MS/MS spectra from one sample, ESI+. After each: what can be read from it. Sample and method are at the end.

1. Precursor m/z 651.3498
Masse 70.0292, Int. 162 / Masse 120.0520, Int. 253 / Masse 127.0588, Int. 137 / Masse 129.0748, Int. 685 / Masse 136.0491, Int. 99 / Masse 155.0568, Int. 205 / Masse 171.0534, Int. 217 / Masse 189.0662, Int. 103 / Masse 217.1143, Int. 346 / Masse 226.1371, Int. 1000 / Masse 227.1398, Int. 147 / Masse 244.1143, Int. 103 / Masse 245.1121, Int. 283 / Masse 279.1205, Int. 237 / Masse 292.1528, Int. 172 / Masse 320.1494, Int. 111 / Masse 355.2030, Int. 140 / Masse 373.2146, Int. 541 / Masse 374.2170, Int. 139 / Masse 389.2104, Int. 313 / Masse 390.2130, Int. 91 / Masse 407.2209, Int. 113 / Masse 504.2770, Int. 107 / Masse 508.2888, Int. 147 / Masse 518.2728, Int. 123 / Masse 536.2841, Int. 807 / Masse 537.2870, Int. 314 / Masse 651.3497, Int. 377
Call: Small ions: 70.0292 C3H4NO+. No formula scored well. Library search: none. Retention time: 157 s.

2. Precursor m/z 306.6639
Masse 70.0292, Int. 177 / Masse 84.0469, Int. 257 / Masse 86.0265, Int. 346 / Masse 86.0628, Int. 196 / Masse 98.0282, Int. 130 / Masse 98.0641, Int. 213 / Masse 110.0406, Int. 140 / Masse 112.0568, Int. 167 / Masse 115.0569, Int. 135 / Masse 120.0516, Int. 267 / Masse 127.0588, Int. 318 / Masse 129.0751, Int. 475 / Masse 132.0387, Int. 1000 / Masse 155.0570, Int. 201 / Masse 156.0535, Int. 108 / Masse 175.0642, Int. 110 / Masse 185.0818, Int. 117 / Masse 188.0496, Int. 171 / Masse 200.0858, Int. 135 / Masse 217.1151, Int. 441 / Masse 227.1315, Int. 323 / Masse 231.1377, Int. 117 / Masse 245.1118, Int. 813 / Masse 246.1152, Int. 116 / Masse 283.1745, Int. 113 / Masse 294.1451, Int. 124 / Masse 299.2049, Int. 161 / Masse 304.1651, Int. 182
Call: Small ions: 70.0292 C3H4NO+. No formula scored well. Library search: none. Retention time: 79 s.

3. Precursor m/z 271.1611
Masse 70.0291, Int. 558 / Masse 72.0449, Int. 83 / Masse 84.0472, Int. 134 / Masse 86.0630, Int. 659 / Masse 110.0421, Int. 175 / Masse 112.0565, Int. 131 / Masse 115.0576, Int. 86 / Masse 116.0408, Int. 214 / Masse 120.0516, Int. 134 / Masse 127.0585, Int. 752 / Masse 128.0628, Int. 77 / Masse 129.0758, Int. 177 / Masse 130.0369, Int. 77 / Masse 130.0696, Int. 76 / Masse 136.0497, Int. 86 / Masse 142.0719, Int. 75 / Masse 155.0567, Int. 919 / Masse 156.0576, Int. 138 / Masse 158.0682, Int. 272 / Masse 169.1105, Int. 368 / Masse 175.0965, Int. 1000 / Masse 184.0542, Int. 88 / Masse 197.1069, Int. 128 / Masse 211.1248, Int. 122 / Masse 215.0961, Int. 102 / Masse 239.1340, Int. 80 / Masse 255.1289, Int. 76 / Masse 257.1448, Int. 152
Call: Small ions: 72.0449 C3H6NO+, 70.0291 C3H4NO+. No formula scored well. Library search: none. Retention time: 76 s.

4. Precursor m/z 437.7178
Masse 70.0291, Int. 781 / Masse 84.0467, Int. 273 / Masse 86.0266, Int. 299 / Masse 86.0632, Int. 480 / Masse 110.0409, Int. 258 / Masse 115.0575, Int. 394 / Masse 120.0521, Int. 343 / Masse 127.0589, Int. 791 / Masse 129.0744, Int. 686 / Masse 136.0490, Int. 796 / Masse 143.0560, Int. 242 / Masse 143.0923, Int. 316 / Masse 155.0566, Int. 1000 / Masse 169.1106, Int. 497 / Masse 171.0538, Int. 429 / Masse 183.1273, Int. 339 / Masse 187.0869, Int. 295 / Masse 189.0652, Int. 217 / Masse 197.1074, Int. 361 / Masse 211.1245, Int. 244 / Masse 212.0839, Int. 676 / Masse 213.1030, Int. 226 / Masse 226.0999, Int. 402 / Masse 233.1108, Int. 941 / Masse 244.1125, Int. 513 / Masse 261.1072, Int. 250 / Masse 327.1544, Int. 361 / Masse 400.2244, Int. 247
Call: Small ions: 143.0923 C5H11N4O+, 70.0291 C3H4NO+. No formula scored well. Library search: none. Retention time: 133 s.

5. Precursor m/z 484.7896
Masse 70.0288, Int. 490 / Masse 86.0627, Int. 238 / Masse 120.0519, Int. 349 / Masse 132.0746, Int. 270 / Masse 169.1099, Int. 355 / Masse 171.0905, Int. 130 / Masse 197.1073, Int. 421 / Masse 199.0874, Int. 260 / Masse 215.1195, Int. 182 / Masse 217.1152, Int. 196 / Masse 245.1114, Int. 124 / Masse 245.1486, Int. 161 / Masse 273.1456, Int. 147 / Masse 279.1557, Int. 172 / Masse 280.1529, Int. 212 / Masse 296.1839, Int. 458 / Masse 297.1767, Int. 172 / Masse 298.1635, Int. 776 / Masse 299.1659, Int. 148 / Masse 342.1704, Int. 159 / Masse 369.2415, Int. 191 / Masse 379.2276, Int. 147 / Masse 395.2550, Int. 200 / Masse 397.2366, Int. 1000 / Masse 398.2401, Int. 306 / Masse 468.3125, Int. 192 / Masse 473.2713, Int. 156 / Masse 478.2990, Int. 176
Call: Small ions: 70.0288 C3H4NO+. No formula scored well. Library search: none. Retention time: 217 s.

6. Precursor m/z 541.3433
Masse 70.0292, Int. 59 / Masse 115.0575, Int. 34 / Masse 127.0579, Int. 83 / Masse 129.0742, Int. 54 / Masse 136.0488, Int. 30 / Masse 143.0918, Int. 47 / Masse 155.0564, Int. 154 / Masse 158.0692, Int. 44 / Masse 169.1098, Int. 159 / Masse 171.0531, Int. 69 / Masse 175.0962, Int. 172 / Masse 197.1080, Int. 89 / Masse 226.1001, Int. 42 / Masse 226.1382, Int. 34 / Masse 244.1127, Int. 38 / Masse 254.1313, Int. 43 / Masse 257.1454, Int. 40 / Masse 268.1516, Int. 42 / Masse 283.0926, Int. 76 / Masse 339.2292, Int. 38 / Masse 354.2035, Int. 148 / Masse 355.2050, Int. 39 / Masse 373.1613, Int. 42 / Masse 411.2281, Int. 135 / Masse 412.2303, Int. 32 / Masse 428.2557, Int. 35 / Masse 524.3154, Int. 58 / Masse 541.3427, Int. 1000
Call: Losses from the precursor: NH3 to 524.3154. Small ions: 70.0292 C3H4NO+. No formula scored well. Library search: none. Retention time: 102 s.

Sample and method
Source given for the study: Skin microbe isolates
Instrument: impact HD
This injection: setting: human skin isolate; medium: TSB; material: culture extract of skin isolate; extract: SPE HLB, 100% MeOH elution
Study: Human Skin Microbiome Isolates
Repository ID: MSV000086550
